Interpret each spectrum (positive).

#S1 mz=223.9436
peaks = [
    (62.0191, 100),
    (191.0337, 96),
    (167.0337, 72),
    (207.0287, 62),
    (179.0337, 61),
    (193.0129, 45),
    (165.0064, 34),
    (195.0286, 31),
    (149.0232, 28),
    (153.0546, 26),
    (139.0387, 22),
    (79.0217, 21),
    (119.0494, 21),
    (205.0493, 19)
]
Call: Reads as inorganic or metal-containing ion. A better scan would help confirm this. It comes off at 70 s.

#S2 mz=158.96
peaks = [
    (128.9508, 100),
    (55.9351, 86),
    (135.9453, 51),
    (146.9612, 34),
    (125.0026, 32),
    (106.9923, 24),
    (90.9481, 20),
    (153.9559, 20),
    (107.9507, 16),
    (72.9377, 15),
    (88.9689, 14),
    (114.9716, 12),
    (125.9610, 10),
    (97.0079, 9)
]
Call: Reads as inorganic or metal-containing ion. It comes off at 67 s.

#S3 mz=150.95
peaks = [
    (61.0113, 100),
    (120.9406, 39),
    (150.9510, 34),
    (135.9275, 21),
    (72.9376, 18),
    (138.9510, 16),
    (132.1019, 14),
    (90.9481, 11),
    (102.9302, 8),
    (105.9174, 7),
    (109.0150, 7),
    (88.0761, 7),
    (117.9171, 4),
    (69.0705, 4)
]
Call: Reads as inorganic or metal-containing ion. It comes off at 69 s.

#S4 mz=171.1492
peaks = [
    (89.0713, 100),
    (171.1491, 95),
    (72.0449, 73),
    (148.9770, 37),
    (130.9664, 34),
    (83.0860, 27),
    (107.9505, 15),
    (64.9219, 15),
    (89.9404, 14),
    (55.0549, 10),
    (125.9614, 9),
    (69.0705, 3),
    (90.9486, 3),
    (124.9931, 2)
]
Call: Small ions: 89.0713 C3H9N2O+, 83.0860 C6H11+, 72.0449 C3H6NO+. It comes off at 68 s.

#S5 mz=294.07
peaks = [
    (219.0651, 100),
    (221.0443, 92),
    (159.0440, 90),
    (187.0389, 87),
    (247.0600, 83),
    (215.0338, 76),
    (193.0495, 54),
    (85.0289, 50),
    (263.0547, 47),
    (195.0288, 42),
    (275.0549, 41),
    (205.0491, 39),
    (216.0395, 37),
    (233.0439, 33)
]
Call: Probably not a sample metabolite as such: calcium adduct ion, CaC14H19O2Cl+. It comes off at 75 s.

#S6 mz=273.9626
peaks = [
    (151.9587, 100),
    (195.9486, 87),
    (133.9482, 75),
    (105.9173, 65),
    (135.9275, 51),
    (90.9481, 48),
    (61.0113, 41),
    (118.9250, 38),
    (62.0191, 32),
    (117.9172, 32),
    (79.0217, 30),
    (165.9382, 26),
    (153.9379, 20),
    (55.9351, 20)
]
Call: Reads as inorganic or metal-containing ion. It comes off at 69 s.

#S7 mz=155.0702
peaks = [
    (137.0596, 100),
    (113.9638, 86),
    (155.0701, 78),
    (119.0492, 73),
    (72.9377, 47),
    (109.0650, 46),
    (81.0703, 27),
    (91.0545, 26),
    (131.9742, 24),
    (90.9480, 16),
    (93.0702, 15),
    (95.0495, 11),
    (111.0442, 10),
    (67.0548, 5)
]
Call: Small ions: 109.0650 C7H9O+, 91.0545 C7H7+, 81.0703 C6H9+. Commonly read as 91.0545 (benzyl or tropylium), though other structures fit. It comes off at 69 s.

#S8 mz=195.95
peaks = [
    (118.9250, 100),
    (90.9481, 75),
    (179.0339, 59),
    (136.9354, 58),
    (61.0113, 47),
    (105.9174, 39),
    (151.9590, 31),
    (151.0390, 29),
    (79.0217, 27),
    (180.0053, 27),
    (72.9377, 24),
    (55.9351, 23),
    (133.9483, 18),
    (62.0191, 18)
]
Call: Reads as inorganic or metal-containing ion. It comes off at 76 s.

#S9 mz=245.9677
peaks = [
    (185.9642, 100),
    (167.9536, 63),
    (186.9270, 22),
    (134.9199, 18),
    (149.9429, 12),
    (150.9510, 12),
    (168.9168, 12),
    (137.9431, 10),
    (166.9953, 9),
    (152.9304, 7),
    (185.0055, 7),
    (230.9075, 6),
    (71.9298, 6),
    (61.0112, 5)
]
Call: Reads as inorganic or metal-containing ion. It comes off at 67 s.

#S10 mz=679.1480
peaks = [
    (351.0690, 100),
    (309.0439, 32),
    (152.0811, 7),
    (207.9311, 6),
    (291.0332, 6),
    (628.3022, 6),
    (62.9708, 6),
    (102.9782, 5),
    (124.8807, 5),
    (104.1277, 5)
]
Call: Unassigned. It comes off at 78 s.

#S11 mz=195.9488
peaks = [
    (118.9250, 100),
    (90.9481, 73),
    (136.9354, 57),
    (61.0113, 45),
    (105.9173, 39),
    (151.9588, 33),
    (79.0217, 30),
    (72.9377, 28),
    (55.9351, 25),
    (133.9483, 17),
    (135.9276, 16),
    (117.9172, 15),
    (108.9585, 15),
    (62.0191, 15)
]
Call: Reads as inorganic or metal-containing ion. It comes off at 69 s.

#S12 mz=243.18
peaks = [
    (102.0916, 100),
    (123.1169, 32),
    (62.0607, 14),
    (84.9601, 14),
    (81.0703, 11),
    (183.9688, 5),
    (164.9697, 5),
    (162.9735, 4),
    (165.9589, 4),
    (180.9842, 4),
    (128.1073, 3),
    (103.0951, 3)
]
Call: Small ions: 102.0916 C5H12NO+, 81.0703 C6H9+. It comes off at 68 s.

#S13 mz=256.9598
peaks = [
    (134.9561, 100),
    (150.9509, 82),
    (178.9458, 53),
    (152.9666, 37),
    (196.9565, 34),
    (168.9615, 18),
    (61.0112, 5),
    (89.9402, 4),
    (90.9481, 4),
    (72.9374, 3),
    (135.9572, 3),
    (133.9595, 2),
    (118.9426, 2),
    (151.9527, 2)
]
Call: Reads as inorganic or metal-containing ion. It comes off at 68 s.

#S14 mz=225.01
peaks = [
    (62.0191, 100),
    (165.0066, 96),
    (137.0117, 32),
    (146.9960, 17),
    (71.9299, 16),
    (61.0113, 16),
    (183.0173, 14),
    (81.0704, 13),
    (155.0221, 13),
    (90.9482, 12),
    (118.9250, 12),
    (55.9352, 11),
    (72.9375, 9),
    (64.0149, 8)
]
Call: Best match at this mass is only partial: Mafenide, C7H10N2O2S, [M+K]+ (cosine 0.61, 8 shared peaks). It comes off at 68 s.

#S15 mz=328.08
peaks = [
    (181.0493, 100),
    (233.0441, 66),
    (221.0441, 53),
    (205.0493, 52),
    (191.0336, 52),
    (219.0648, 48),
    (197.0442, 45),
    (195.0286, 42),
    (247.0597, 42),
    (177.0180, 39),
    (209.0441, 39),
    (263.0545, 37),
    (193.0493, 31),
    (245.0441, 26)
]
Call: Probably not a sample metabolite as such: calcium adduct ion, CaC11H21O7Na+. It comes off at 75 s.

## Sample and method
Organism or sample type: Euphorbiaceae
Mass spectrometer: Q-Exactive Plus
Preparation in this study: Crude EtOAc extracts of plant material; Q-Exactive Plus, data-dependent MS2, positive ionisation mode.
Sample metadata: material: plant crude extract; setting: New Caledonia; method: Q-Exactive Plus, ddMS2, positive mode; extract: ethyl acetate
Data set: New Caledonian Euphorbiaceae part1
Tags: euphorbiaceae, new-caledonia
